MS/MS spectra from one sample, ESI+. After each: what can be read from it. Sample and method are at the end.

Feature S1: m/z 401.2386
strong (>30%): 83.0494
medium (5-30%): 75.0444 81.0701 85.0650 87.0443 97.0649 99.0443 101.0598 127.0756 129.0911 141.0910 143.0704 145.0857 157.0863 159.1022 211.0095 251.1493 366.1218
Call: Tentative formulas, best first: C17H37O10+, score 0.53. Top candidate: [M+H]+ of C17H36O10. If C17H37O10+: main product ions: 251.1493 C11H23O6+, 159.1022 C8H15O3+, 157.0863 C8H13O3+, 145.0857 C7H13O3+, 143.0704 C7H11O3+, 141.0910 C8H13O2+, 129.0911 C7H13O2+, 127.0756 C7H11O2+, 101.0598 C5H9O2+, 99.0443 C5H7O2+, 97.0649 C6H9O+, 87.0443 C4H7O2+, 85.0650 C5H9O+, 83.0494 C5H7O+, 81.0701 C6H9+, 75.0444 C3H7O2+. tR 196 s.

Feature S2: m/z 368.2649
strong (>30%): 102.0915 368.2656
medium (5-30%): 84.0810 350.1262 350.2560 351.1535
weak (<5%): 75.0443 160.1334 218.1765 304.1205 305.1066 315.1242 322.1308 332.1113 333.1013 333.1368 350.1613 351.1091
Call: Ion formula probably C17H38NO7+. tR 197 s.
Peak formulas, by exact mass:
- 368.2656: C17H38NO7+ (precursor)
- 160.1334: C8H18NO2+
- 102.0915: C5H12NO+
- 84.0810: C5H10N+
- 75.0443: C3H7O2+

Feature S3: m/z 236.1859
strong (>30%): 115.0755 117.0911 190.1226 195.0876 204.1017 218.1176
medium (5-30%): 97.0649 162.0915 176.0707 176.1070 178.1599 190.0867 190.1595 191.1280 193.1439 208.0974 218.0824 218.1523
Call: Ion formula probably C11H26NO4+. This scan alone may not settle the call. tR 199 s.

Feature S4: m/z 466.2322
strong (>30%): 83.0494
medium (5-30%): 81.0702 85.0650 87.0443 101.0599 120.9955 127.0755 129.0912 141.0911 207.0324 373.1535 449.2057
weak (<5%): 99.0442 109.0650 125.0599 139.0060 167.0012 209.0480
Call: Ion formula probably C17H40NO11S+. tR 204 s.
Peak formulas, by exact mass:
- 449.2057: C17H37O11S+ (loss of NH3)
- 373.1535: C14H29O9S+ (loss of C3H11NO2)
- 209.0480: C7H13O5S+
- 207.0324: C7H11O5S+
- 141.0911: C8H13O2+
- 129.0912: C7H13O2+
- 127.0755: C7H11O2+
- 120.9955: C3H5O3S+
- 101.0599: C5H9O2+
- 99.0442: C5H7O2+
- 87.0443: C4H7O2+
- 85.0650: C5H9O+
- 83.0494: C5H7O+
- 81.0702: C6H9+

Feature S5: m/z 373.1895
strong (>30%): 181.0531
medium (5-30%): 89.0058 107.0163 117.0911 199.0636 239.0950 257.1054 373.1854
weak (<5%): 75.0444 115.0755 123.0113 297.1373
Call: Tentative formulas, best first: C15H33O8S+, score 0.57. Top candidate: [M+H]+ of C15H32O8S. If C15H33O8S+: assigned ions: 257.1054 C9H21O6S+, 239.0950 C9H19O5S+, 199.0636 C6H15O5S+, 181.0531 C6H13O4S+, 123.0113 C3H7O3S+, 117.0911 C6H13O2+, 107.0163 C3H7O2S+, 89.0058 C3H5OS+, 75.0444 C3H7O2+. tR 205 s.

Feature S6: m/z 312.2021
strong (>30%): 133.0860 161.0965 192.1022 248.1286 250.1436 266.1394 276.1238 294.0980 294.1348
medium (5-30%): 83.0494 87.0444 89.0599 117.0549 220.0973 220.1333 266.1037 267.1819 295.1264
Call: Composition C13H30NO7+; not identified further. This scan alone may not settle the call. tR 205 s.

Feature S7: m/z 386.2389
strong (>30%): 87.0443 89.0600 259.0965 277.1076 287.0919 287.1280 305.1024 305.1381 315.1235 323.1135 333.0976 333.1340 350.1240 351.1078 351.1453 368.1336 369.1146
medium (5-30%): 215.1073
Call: Ion C16H36NO9+, likely [M+NH4]+ of C16H32O9; structure open. Much of the strong signal is not assigned to this ion. tR 205 s.

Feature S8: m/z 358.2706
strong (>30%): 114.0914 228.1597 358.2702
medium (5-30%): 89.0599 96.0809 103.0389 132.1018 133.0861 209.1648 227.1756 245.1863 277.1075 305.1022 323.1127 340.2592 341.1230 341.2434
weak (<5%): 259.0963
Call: [M+H]+ of C18H35N3O4; best candidate, uncertain: 6-[6-(6-aminohexanoylamino)hexanoylamino]hexanoic acid, NCCCCCC(=O)NCCCCCC(=O)NCCCCCC(=O)O. tR 207 s.
Ranked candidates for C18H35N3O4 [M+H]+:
- 6-[6-(6-aminohexanoylamino)hexanoylamino]hexanoic acid, NCCCCCC(=O)NCCCCCC(=O)NCCCCCC(=O)O, p=67%
- something else, p=33%
Peak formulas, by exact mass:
- 358.2702: C18H36N3O4+ (precursor)
- 341.2434: C18H33N2O4+ (loss of NH3)
- 340.2592: C18H34N3O3+ (loss of H2O)
- 245.1863: C12H25N2O3+
- 228.1597: C12H22NO3+
- 227.1756: C12H23N2O2+
- 209.1648: C12H21N2O+
- 132.1018: C6H14NO2+
- 114.0914: C6H12NO+
- 103.0389: C4H7O3+
- 96.0809: C6H10N+

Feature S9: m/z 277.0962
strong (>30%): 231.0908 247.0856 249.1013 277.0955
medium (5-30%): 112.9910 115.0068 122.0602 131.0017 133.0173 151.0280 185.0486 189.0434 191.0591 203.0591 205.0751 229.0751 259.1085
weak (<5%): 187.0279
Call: Likely calcium adduct ion: CaC10H21O6+. tR 208 s.

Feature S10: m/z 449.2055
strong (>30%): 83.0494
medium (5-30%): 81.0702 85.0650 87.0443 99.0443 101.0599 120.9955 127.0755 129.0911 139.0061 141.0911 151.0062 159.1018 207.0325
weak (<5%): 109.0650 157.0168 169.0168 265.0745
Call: Ion formula probably C17H37O11S+. tR 210 s.
Ranked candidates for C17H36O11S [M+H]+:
- CC(O)COCC(COCC(C)O)(COCC(C)O)COCC(O)CS(=O)(=O)O (in silico), p=10%
- something else, p=90%
Peak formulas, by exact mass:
- 207.0325: C7H11O5S+
- 169.0168: C4H9O5S+
- 159.1018: C8H15O3+
- 151.0062: C4H7O4S+
- 141.0911: C8H13O2+
- 139.0061: C3H7O4S+
- 129.0911: C7H13O2+
- 127.0755: C7H11O2+
- 120.9955: C3H5O3S+
- 109.0650: C7H9O+
- 101.0599: C5H9O2+
- 99.0443: C5H7O2+
- 87.0443: C4H7O2+
- 85.0650: C5H9O+
- 83.0494: C5H7O+
- 81.0702: C6H9+

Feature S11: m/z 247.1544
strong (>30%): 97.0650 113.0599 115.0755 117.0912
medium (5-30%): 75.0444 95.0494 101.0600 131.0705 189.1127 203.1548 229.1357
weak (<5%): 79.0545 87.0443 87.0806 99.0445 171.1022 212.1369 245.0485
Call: Tentative formulas, best first: C12H23O5+, score 0.86. Top candidate: [M+H]+ of C12H22O5. If C12H23O5+: peaks explained: 189.1127 C9H17O4+, 131.0705 C6H11O3+, 117.0912 C6H13O2+, 115.0755 C6H11O2+, 113.0599 C6H9O2+, 101.0600 C5H9O2+, 99.0445 C5H7O2+, 97.0650 C6H9O+, 95.0494 C6H7O+, 75.0444 C3H7O2+. tR 211 s.

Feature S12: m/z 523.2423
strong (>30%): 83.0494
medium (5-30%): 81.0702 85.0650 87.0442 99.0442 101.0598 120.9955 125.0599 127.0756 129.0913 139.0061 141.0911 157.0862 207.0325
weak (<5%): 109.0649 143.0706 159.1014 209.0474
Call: Fragments with one fitting formula: 157.0862 C8H13O3+, 141.0911 C8H13O2+, 129.0913 C7H13O2+, 127.0756 C7H11O2+, 125.0599 C7H9O2+, 101.0598 C5H9O2+, 99.0442 C5H7O2+, 87.0442 C4H7O2+, 85.0650 C5H9O+, 83.0494 C5H7O+, 81.0702 C6H9+. tR 212 s.

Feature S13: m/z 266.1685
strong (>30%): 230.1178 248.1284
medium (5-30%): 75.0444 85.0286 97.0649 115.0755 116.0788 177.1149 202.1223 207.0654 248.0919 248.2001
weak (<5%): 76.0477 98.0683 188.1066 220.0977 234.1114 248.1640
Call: Composition C12H25O6+; not identified further. What was isolated is the M+1 isotope of that ion. tR 214 s.

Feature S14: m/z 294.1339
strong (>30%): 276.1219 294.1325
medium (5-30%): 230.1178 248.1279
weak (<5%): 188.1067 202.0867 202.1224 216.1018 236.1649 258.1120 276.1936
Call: Ion C15H20NO5+, likely [M+H]+ of C15H19NO5; structure open. tR 217 s.

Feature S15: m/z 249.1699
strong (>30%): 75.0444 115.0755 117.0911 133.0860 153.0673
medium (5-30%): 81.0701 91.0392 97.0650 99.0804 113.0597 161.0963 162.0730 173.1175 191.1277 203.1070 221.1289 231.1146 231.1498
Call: Fragments with one fitting formula: 173.1175 C9H17O3+, 133.0860 C6H13O3+, 117.0911 C6H13O2+, 115.0755 C6H11O2+, 99.0804 C6H11O+, 91.0392 C3H7O3+, 75.0444 C3H7O2+. tR 219 s.

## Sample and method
Source given for the study: environmental samples
Acquired on: Q Exactive
Preparation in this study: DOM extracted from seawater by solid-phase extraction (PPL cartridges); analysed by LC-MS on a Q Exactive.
Run details: extract: solid-phase extraction (PPL); material: coral reef seawater dissolved organic matter; setting: coral reef; method: Q Exactive LC-MS
Study: DOM - Curacao Coral Reef
Tags: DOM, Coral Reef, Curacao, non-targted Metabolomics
